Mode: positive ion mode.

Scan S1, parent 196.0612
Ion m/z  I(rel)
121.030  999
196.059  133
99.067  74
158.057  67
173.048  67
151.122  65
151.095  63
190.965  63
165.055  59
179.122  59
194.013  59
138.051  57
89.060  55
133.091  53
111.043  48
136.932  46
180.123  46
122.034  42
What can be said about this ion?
Precursor loses C2H5NO2 to 121.030. Small ions: 99.067 C3H7N4+. Retention 0.9 min.

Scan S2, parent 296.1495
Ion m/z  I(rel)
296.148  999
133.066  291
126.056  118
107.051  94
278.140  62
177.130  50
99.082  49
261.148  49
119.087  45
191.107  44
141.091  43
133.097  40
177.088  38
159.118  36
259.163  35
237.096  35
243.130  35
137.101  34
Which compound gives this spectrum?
Ion formula probably C15H22NO5+. Retention 3.1 min.

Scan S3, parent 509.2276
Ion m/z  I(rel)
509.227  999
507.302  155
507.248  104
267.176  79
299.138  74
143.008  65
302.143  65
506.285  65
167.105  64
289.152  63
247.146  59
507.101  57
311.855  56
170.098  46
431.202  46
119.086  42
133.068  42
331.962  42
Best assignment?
Small ions: 119.086 C9H11+. Retention 4.5 min.

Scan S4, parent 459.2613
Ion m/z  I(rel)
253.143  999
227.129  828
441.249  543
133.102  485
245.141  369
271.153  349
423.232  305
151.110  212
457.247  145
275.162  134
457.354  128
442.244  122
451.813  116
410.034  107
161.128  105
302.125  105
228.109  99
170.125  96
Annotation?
Candidate ion formulas, none certain: C24H35N4O5+ (60% of fragment height). Retention 4.6 min.

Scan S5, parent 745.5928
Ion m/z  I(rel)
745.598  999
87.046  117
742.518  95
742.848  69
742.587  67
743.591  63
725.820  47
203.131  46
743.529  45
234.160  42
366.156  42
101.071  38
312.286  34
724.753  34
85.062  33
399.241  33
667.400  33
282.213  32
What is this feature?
Small ions: 101.071 C4H9N2O+. Retention 9.9 min.

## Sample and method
Organism or sample type: Homo sapiens
MS platform: maXis
Study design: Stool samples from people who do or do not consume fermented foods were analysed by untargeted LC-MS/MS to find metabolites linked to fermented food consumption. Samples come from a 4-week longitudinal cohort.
Material: feces
Title: Danone fermentation study
